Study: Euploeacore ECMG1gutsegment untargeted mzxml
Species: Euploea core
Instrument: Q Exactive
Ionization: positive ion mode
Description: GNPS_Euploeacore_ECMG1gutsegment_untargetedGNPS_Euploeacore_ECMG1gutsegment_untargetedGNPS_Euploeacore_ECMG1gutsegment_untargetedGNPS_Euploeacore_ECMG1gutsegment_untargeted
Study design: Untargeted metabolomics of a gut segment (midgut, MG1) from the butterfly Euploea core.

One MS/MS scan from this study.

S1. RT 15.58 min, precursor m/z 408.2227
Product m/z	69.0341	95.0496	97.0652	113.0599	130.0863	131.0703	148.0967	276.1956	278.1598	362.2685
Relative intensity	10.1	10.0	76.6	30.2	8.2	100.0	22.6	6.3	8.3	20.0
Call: Tentative formulas, best first: C18H34NO9+, score 0.79. If C18H34NO9+: main product ions: 278.1598 C12H24NO6+, 276.1956 C17H26NO2+, 131.0703 C6H11O3+, 113.0599 C6H9O2+, 97.0652 C6H9O+, 95.0496 C6H7O+, 69.0341 C4H5O+.
